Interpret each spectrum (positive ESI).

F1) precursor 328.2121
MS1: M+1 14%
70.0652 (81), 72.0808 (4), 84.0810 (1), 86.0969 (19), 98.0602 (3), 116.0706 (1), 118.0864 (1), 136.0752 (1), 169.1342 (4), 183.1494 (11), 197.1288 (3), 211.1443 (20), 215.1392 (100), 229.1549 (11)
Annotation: Best ion formula, uncertain: C17H30NO5+. This spectrum alone may not be enough to confirm it. It comes off at 415 s. CE 30.

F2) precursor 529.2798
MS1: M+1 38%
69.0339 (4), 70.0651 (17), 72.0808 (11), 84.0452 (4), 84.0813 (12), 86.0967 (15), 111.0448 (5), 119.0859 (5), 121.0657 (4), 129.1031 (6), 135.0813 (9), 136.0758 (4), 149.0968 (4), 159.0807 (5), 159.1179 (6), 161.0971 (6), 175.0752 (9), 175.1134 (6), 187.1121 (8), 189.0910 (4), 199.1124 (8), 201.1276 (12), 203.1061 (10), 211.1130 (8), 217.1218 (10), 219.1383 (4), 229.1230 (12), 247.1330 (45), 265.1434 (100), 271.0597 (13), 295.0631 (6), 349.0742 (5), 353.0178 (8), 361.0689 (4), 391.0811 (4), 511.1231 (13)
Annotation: The ion at 265.1434 would be the monomer if this is a proton-bound dimer. Fragments with one fitting formula: 119.0859 C9H11+, 86.0967 C5H12N+, 84.0813 C5H10N+, 72.0808 C4H10N+, 70.0651 C4H8N+. Commonly read as 70.0651 (proline immonium), though other structures fit. It comes off at 416 s. CE 30.

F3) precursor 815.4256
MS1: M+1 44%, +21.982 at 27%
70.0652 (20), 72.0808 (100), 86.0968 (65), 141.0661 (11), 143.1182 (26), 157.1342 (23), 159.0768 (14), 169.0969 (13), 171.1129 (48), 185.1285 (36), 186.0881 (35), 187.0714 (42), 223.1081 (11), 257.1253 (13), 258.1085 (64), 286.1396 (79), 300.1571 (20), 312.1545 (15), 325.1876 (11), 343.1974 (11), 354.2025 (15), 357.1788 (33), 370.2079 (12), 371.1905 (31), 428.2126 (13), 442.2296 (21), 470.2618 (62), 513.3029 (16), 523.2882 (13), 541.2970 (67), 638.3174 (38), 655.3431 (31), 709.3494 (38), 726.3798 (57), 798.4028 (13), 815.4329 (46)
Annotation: Fragments with one fitting formula: 171.1129 C8H15N2O2+, 157.1342 C8H17N2O+, 143.1182 C7H15N2O+, 86.0968 C5H12N+, 72.0808 C4H10N+. Commonly read as 86.0968 (leucine or isoleucine immonium), though other structures fit. It comes off at 416 s. CE 30.

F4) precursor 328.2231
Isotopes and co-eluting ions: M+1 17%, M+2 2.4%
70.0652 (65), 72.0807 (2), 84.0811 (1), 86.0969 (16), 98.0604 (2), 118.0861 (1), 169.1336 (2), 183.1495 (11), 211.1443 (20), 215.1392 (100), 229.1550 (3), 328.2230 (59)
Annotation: Tentatively CCC(C)C(NC(=O)C1CCCN1C(=O)C(N)C(C)C)C(=O)O or a related isomer (C16H29N3O4, [M+H]+). It comes off at 416 s. CE 30.
Structure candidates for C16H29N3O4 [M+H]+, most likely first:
- Ile-Pro-Val, CCC(C)C(N)C(=O)N1CCCC1C(=O)NC(C(=O)O)C(C)C (28%)
- Leu-Pro-Val, CC(C)CC(N)C(=O)N1CCCC1C(=O)NC(C(=O)O)C(C)C (10%)
- CCC(C)C(NC(=O)C1CCCN1C(=O)C(N)C(C)C)C(=O)O (3%)
- not listed (59%)

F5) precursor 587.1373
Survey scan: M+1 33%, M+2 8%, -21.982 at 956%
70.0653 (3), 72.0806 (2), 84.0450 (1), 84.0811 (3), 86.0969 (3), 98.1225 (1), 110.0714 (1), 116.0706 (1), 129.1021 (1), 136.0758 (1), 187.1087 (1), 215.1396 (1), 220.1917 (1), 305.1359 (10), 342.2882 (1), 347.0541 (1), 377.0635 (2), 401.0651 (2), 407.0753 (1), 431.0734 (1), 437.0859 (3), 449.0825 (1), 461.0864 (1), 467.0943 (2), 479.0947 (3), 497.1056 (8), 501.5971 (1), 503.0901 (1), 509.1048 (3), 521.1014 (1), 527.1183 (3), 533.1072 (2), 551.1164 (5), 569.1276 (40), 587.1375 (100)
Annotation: Neutral losses: H2O to 569.1276, 2 H2O to 551.1164. Tentatively Schaftoside, O=c1cc(-c2ccc(O)cc2)oc2c(C3OCC(O)C(O)C3O)c(O)c(C3OC(CO)C(O)C(O)C3O)c(O)c12 (C26H28O14, [M+Na]+). It comes off at 417 s. CE 30.
Structure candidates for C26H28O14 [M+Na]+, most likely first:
- Schaftoside, O=c1cc(-c2ccc(O)cc2)oc2c(C3OCC(O)C(O)C3O)c(O)c(C3OC(CO)C(O)C(O)C3O)c(O)c12 (60%)
- Isoschaftoside, O=c1cc(-c2ccc(O)cc2)oc2c(C3OC(CO)C(O)C(O)C3O)c(O)c(C3OCC(O)C(O)C3O)c(O)c12 (11%)
- COc1ccc(-c2cc(=O)c3c(O)c(C4OCC(O)C(O)C4O)c(O)c(C4OCC(O)C(O)C4O)c3o2)cc1O (3%)
- not listed (26%)

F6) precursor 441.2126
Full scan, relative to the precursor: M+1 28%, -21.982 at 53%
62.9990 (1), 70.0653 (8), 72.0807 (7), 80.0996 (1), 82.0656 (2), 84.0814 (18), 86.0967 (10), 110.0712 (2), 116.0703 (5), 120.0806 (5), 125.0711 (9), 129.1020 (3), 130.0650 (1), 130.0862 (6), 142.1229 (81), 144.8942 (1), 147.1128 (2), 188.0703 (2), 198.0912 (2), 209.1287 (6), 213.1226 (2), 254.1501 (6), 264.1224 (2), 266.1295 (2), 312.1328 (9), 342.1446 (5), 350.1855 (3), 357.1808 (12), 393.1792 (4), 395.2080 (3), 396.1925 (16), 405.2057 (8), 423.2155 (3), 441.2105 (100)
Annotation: Neutral losses: CH3NO to 396.1925. Fragments with one fitting formula: 142.1229 C8H16NO+, 125.0711 C6H9N2O+, 86.0967 C5H12N+, 84.0814 C5H10N+, 70.0653 C4H8N+. Commonly read as 84.0814 (lysine or pipecolate immonium), though other structures fit. It comes off at 418 s. CE 30.

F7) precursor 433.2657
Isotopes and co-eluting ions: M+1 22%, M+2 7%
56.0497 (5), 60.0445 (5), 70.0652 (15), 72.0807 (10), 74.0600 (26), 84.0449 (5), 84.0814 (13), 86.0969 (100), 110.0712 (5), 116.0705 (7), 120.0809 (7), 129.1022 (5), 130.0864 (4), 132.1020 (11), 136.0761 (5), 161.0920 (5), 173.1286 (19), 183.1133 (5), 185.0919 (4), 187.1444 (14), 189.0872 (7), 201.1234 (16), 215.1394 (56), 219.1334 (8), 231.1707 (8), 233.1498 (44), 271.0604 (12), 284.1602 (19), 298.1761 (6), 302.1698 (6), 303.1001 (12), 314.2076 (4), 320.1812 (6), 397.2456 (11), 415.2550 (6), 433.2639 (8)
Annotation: Neutral losses: 2 H2O to 397.2456. Likely formula C19H36N4O7 ([M+H]+, ion C19H37N4O7+). It comes off at 418 s. CE 30.

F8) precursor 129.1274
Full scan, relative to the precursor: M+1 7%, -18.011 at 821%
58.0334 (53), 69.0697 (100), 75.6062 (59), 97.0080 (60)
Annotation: The ion is C8H17O+. Some main peaks are unassigned, so the spectrum may be mixed. It comes off at 420 s. CE 30.

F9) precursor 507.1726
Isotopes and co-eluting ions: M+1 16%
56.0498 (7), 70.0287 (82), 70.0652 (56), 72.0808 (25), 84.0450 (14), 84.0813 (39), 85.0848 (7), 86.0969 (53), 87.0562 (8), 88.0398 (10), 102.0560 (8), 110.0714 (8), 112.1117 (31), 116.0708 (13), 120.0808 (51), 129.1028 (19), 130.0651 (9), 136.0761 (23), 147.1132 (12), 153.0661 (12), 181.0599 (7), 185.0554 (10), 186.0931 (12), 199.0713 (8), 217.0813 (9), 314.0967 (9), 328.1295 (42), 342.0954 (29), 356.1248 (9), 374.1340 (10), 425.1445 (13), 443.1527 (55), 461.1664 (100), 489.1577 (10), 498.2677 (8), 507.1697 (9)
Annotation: Neutral losses: CH2O2 to 461.1664. Fragments with one fitting formula: 120.0808 C8H10N+, 86.0969 C5H12N+, 84.0813 C5H10N+, 70.0652 C4H8N+, 70.0287 C3H4NO+. Commonly read as 120.0808 (phenylalanine immonium), 86.0969 (leucine or isoleucine immonium), 84.0813 (lysine or pipecolate immonium), though other structures fit. Ranked ion formulas (unconfirmed): C22H27N4O10+ (97% of fragment height). It comes off at 421 s. CE 30.

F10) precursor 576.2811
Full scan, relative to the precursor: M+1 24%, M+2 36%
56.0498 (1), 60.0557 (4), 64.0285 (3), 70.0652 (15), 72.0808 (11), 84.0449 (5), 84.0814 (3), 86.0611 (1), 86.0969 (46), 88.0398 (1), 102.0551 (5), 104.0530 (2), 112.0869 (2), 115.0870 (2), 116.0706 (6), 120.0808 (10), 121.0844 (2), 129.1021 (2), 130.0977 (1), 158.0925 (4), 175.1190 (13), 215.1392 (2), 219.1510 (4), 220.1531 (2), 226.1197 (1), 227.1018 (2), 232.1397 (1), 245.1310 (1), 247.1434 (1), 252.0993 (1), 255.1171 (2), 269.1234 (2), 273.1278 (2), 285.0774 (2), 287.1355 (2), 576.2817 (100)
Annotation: Fragments with one fitting formula: 120.0808 C8H10N+, 116.0706 C5H10NO2+, 86.0969 C5H12N+, 72.0808 C4H10N+, 70.0652 C4H8N+. Commonly read as 120.0808 (phenylalanine immonium), 86.0969 (leucine or isoleucine immonium), 70.0652 (proline immonium), though other structures fit. It comes off at 422 s. CE 30.

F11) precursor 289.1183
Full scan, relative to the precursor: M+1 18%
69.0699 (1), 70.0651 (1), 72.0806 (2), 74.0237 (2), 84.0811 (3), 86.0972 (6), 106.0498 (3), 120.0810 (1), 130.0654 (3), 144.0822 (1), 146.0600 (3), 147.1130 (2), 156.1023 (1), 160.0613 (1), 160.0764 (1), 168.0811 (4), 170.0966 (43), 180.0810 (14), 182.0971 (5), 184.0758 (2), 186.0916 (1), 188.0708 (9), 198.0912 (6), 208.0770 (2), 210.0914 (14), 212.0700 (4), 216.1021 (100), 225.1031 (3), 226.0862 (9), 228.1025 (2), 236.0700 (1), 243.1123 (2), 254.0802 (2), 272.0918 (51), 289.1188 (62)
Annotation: Neutral losses: NH3 to 272.0918. Tentatively O=C(O)CCC1NC(C(=O)O)Cc2c1[nH]c1ccccc21 (C15H16N2O4, [M+H]+). It comes off at 422 s. CE 30.
Structure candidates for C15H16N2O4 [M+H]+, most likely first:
- O=C(O)CCC1NC(C(=O)O)Cc2c1[nH]c1ccccc21 (59%)
- O=C(O)CCC1(C(=O)O)NCCc2c1[nH]c1ccccc21 (4%)
- not listed (37%)

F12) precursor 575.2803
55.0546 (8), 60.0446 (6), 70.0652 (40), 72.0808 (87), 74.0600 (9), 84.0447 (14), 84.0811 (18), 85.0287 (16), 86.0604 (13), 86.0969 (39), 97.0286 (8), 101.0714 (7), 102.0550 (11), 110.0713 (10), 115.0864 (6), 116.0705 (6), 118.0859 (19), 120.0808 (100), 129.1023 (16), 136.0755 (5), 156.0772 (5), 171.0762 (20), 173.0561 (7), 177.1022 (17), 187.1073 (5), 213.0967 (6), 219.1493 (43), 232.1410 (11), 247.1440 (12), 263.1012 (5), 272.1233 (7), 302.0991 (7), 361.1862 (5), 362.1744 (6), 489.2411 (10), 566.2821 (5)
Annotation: Fragments with one fitting formula: 171.0762 C7H11N2O3+, 120.0808 C8H10N+, 86.0969 C5H12N+, 72.0808 C4H10N+, 70.0652 C4H8N+. Commonly read as 120.0808 (phenylalanine immonium), 86.0969 (leucine or isoleucine immonium), 70.0652 (proline immonium), though other structures fit. It comes off at 422 s. CE 30.

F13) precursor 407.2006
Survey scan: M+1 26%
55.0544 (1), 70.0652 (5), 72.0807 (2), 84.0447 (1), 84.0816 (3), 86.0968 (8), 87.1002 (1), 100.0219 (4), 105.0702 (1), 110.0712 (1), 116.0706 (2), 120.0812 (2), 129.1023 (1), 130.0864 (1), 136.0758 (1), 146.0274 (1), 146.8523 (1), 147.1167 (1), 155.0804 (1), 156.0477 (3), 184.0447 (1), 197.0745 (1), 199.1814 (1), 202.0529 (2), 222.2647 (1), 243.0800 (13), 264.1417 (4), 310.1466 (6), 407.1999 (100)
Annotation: Fragments with one fitting formula: 120.0812 C8H10N+, 116.0706 C5H10NO2+, 86.0968 C5H12N+, 72.0807 C4H10N+, 70.0652 C4H8N+. Commonly read as 86.0968 (leucine or isoleucine immonium), 70.0652 (proline immonium), though other structures fit. Ranked ion formulas (unconfirmed): C21H31N2O4S+ (86% of fragment height). It comes off at 423 s. CE 30.

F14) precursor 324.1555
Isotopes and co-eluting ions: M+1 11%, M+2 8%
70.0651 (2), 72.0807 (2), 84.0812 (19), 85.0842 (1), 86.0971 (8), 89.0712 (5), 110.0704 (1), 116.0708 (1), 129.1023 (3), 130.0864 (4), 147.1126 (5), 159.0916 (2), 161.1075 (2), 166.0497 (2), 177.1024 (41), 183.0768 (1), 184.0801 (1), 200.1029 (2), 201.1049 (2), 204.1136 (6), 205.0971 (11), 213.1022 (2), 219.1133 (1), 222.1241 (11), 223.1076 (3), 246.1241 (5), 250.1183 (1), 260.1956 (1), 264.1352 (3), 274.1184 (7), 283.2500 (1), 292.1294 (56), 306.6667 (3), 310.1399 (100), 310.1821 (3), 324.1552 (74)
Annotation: Neutral losses: CH4O to 292.1294. Best ion formula, uncertain: C15H22N3O5+. It comes off at 423 s. CE 30.

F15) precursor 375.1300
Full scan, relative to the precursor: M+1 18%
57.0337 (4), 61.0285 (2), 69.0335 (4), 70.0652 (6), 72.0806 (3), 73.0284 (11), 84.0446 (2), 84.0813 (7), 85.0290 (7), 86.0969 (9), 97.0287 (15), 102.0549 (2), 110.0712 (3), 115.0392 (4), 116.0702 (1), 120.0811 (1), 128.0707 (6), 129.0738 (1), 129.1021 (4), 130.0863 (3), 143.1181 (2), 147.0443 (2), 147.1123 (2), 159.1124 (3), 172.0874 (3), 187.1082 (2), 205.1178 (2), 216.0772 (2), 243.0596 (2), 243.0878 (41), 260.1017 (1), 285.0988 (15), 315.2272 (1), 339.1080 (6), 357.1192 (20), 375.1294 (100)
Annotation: Neutral losses: H2O to 357.1192, 2 H2O to 339.1080, C5H8O4 to 243.0878. Likely formula C17H18N4O6 ([M+H]+, ion C17H19N4O6+). It comes off at 424 s. CE 30.
Structure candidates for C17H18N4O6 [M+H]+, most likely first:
- Vitamin B2 aldehyde, Cc1cc2nc3c(=O)[nH]c(=O)nc-3n(CC(O)C(O)C(O)C=O)c2cc1C (30%)
- Cc1cc2nc3c(=O)[nH]c(=O)nc-3n(CC3OC(O)C(O)C3O)c2cc1C (14%)
- not listed (56%)

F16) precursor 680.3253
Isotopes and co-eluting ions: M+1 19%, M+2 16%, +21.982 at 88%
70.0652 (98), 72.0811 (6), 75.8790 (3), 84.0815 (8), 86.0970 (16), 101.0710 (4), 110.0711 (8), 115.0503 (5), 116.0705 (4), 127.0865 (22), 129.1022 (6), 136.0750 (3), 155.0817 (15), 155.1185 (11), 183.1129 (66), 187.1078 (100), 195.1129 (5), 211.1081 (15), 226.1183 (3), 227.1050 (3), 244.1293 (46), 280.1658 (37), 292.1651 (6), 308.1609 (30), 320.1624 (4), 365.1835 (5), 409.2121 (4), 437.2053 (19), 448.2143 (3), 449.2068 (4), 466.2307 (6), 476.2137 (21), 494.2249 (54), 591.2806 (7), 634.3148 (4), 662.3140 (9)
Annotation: Likely formula C30H45N7O11 ([M+H]+, ion C30H46N7O11+). It comes off at 425 s. CE 30.

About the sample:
Instrument: Thermo Q Exactive Orbitrap
Preparation in this study: Intestinal contents lysed in acetonitrile/methanol/ammonium bicarbonate, proteins precipitated with methanol, dried and reconstituted; RPLC positive mode on Hypersil Gold C18, Q Exactive HF Orbitrap, 30 min gradient.
Run type: pooled QC
This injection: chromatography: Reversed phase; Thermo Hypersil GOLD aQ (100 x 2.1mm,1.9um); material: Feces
Project: An anaerobic pathogen operates oxidative metabolism to colonize the inflamed intestine
Repository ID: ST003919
